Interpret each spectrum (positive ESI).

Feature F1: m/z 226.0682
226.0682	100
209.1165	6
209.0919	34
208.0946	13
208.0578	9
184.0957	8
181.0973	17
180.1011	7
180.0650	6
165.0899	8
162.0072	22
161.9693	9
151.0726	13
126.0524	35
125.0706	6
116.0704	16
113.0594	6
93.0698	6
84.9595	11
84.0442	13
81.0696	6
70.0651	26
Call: The ion is C8H13NNaO5+. This ion alone may not settle the call. It comes off at 0.5 min.

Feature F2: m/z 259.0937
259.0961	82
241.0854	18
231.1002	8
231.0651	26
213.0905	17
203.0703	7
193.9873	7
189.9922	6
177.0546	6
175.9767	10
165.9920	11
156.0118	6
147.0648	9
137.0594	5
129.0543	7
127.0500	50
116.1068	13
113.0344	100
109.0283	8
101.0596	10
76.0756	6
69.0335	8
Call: Ion formula probably C15H15O4+. It comes off at 0.5 min.

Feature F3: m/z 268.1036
268.1050	9	C10H14N5O4+ (precursor)
237.1090	29
235.0120	6
227.9946	9
226.9826	6
217.0023	12
205.0795	22
203.0784	5
199.0080	6
165.0544	5
152.0566	9	C5H6N5O+ (loss of C5H8O3)
139.0730	4
137.0457	34	C5H5N4O+ (loss of C5H9NO3)
136.0617	100	C5H6N5+ (loss of C5H8O4)
123.0799	7
123.0440	7	C7H7O2+ (loss of C3H7N5O2)
121.0474	5
120.0807	31	C8H10N+ (loss of C2H4N4O4)
120.0443	40	C7H6NO+ (loss of C3H8N4O3)
116.0704	5	C5H10NO2+ (loss of C5H4N4O2)
95.0855	6	C7H11+ (loss of C3H3N5O4)
81.0698	5	C6H9+ (loss of C4H5N5O4)
Call: C10H14N5O4+; most likely C10H13N5O4 as [M+H]+. No structure assigned. It comes off at 0.5 min.

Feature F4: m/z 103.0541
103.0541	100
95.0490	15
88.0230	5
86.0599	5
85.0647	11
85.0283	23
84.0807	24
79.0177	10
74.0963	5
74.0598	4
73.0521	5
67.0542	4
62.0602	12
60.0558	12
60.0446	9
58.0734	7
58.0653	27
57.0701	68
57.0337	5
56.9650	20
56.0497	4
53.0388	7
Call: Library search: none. No formula scored well. It comes off at 0.5 min.

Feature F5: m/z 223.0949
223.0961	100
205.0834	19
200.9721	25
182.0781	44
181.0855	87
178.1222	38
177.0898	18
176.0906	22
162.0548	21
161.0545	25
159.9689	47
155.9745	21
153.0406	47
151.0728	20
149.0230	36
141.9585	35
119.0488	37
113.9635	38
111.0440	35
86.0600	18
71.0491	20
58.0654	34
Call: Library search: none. No formula scored well. Neutral losses: H2O to 205.0834, C2H2O to 181.0855, CH2O2 to 177.0898. Low-mass fragments fit 111.0440 C6H7O2+, 86.0600 C4H8NO+, 71.0491 C4H7O+, 58.0654 C3H8N+. It comes off at 0.5 min.

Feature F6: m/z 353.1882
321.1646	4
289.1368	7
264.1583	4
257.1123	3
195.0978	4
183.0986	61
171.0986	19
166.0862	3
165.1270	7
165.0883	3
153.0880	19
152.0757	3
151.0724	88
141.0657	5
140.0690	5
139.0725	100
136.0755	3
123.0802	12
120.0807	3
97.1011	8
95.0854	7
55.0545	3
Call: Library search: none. No formula scored well. Low-mass fragments fit 165.1270 C11H17O+, 141.0657 C6H9N2O2+, 123.0802 C8H11O+, 97.1011 C7H13+, 95.0854 C7H11+. It comes off at 0.5 min.

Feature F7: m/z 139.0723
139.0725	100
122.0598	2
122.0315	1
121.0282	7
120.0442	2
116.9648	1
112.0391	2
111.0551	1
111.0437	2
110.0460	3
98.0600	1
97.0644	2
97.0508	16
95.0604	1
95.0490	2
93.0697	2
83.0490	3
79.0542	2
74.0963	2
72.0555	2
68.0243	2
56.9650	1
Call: The ion is C4H7N6+. A better scan would help confirm this. It comes off at 0.5 min.

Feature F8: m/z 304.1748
159.0275	21
151.0724	10
114.0629	3
113.0595	100	C6H9O2+ from *CCOC(=O)C(=C)C
102.0913	2
69.0335	4
Call: Likely C=C(C)C(=O)OCCOCCOCCOC(=O)C(=C)C (C14H22O6, [M+NH4]+). A better scan would help confirm this. It comes off at 0.5 min.
Chance of each structure for C14H22O6 [M+NH4]+: C=C(C)C(=O)OCCOCCOCCOC(=O)C(=C)C (72%); something else (28%)

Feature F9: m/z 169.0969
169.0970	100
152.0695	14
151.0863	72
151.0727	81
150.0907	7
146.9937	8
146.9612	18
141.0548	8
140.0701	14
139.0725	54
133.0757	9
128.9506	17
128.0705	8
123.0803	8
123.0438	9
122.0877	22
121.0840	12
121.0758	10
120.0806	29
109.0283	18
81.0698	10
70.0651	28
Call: The ion is C8H13N2O2+. It comes off at 0.5 min.

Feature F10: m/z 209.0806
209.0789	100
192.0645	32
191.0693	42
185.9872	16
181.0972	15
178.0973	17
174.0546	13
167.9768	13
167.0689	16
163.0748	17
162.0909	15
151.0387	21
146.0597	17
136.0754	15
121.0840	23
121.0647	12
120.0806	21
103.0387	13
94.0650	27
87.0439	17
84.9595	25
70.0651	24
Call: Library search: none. No formula scored well. Neutral losses: H2O to 191.0693, CH2O2 to 163.0748. Low-mass fragments fit 136.0754 C8H10NO+, 121.0647 C8H9O+, 103.0387 C4H7O3+, 87.0439 C4H7O2+, 70.0651 C4H8N+. It comes off at 0.5 min.

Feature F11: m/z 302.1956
302.1954	100	C15H28NO5+ (precursor)
286.0897	2
285.0863	21
267.0756	1
261.0753	6
255.0746	3
203.1108	2
202.1070	37	C9H16NO4+ (loss of C6H12O)
184.1683	1
181.0855	3
162.0757	12	C6H12NO4+ (loss of C9H16O)
156.1016	4	C8H14NO2+ (loss of C7H14O3)
151.0724	21
145.0492	6	C6H9O4+ (loss of C9H19NO)
139.0721	1
128.1068	2
123.1166	17	C9H15+ (loss of C6H13NO5)
102.0911	53	C5H12NO+
85.0646	2	C5H9O+
84.0806	2	C5H10N+
81.0698	4	C6H9+
62.0602	4	C2H8NO+
Call: Tentatively CC1(C)CC(O)CC(C)(C)N1CCOC(=O)CCC(=O)O or a related isomer (C15H27NO5, [M+H]+). It comes off at 0.5 min.
Chance of each structure for C15H27NO5 [M+H]+: CC1(C)CC(O)CC(C)(C)N1CCOC(=O)CCC(=O)O (29%); CC1(C)CC(OC(=O)CCC(=O)O)CC(C)(C)N1CCO (3%); something else (68%)

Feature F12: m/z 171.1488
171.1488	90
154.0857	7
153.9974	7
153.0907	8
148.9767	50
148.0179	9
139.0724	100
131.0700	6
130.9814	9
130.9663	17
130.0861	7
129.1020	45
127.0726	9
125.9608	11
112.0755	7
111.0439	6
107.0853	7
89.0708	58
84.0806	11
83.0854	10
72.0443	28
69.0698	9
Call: C9H19N2O+; most likely C9H18N2O as [M+H]+. No structure assigned. It comes off at 0.5 min.

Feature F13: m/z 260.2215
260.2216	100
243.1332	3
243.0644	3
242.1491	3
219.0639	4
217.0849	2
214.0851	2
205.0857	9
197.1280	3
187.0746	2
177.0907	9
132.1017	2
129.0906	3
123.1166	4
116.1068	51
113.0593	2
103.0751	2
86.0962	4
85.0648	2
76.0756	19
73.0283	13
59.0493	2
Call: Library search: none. Tentative formulas, best first: C14H30NO3+ (58% of fragment height). Low-mass fragments fit 129.0906 C7H13O2+, 116.1068 C6H14NO+, 86.0962 C5H12N+, 76.0756 C3H10NO+, 73.0283 C3H5O2+. It comes off at 0.5 min.

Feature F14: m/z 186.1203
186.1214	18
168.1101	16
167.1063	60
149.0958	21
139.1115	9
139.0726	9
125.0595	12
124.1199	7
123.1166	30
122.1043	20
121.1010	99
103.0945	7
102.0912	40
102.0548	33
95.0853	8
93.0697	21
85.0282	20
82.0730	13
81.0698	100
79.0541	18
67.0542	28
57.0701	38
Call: C10H17O3+; most likely C10H16O3 as [M+H]+. No structure assigned. The selected precursor is its M+1 isotope peak. It comes off at 0.5 min.

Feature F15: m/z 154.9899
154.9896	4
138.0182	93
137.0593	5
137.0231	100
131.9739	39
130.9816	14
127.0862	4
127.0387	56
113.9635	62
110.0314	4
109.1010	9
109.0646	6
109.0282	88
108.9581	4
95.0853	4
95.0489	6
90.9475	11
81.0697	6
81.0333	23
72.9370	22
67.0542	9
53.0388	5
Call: Reads as iron adduct ion (FeC4H7N2O+). It comes off at 0.5 min.

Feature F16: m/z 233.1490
233.1494	25	C10H21N2O4+ (precursor)
215.1393	7	C10H19N2O3+ (loss of H2O)
205.0856	6
187.1439	23	C9H19N2O2+ (loss of CH2O2)
187.0866	4
177.0904	2
173.0803	4	C8H13O4+ (loss of C2H8N2)
169.1327	2
132.1017	30	C6H14NO2+ (loss of C4H7NO2)
101.0709	3
86.0963	19	C5H12N+ (loss of C5H9NO4)
85.0283	23	C4H5O2+ (loss of C6H16N2O2)
84.0444	3
74.0600	100	C3H8NO+ (loss of C7H13NO3)
58.0653	3
56.0497	7	C3H6N+ (loss of C7H15NO4)
Call: C10H21N2O4+; most likely C10H20N2O4 as [M+H]+. No structure assigned. It comes off at 0.6 min.
Chance of each structure for C10H20N2O4 [M+H]+: Threonylleucine, CC(C)CC(NC(=O)C(N)C(C)O)C(=O)O (30%); Thr-Ile, CCC(C)C(NC(=O)C(N)C(C)O)C(=O)O (10%); something else (60%)

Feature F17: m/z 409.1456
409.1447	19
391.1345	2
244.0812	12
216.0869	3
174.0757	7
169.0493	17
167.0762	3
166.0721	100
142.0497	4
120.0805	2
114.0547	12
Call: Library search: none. Tentative formulas, best first: C16H21N6O7+ (95% of fragment height). If right, neutral C16H20N6O7, [M+H]+. If C16H21N6O7+: fragments: 244.0812 C10H14NO6+, 174.0757 C7H12NO4+, 169.0493 C8H9O4+, 166.0721 C6H8N5O+, 142.0497 C6H8NO3+, 114.0547 C5H8NO2+. It comes off at 0.6 min.

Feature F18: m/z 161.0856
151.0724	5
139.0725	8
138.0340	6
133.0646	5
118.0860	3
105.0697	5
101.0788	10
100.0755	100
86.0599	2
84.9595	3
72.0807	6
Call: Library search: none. No formula scored well. Low-mass fragments fit 100.0755 C5H10NO+, 72.0807 C4H10N+. It comes off at 0.6 min.

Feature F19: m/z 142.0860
142.0860	95	C7H12NO2+ (precursor)
131.9740	61
125.0594	28	C7H9O2+ (loss of NH3)
125.0231	31
124.0755	21	C7H10NO+ (loss of H2O)
120.0234	27
114.0911	11	C6H12NO+ (loss of CO)
113.9635	100
111.0438	22	C6H7O2+ (loss of CH5N)
100.0756	61	C5H10NO+ (loss of C2H2O)
97.0647	47	C6H9O+ (loss of CH3NO)
97.0284	16	C5H5O2+ (loss of C2H7N)
96.0806	17	C6H10N+ (loss of CH2O2)
95.0854	11
90.9475	30
84.0806	14	C5H10N+ (loss of C2H2O2)
83.0490	19	C5H7O+ (loss of C2H5NO)
81.0697	19	C6H9+ (loss of CH3NO2)
79.0541	17	C6H7+ (loss of CH5NO2)
72.9370	42
72.0807	20	C4H10N+ (loss of C3H2O2)
56.9424	16
Call: The ion is C7H12NO2+. It comes off at 0.6 min.

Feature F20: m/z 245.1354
245.1345	7	C8H17N6O3+ (precursor)
227.1246	4	C8H15N6O2+ (loss of H2O)
213.1090	7	C7H13N6O2+ (loss of CH4O)
195.0986	15	C7H11N6O+ (loss of CH6O2)
183.0987	16	C6H11N6O+ (loss of C2H6O2)
165.0880	25	C6H9N6+ (loss of C2H8O3)
153.0881	9
152.0774	3
151.0724	100
139.0725	22
122.0598	3
Call: Ion formula probably C8H17N6O3+. It comes off at 0.6 min.
Chance of each structure for C8H16N6O3 [M+H]+: COCNc1nc(NCO)nc(NCOC)n1 (30%); COCN(COC)c1nc(N)nc(NCO)n1 (11%); COCNc1nc(N)nc(N(CO)COC)n1 (6%); something else (53%)

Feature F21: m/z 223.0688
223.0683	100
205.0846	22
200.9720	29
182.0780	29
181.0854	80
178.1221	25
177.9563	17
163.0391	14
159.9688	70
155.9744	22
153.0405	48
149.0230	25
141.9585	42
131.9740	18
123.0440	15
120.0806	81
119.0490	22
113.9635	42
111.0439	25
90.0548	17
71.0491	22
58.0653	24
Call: The ion is C8H12N2NaO4+. This ion alone may not settle the call. It comes off at 0.6 min.

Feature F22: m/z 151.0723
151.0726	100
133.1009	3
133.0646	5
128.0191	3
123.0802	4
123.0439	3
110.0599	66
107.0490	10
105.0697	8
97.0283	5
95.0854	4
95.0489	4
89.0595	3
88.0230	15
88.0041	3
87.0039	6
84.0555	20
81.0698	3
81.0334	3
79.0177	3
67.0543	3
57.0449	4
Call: Ion formula probably C7H12NaO2+. This ion alone may not settle the call. It comes off at 0.6 min.

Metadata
Sample origin: Alternaria
Mass spectrometer: Q Exactive
This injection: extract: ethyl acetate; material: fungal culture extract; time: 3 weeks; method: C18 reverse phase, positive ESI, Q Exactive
Study: Chemical and Genetic Fungal Diversity
Accession: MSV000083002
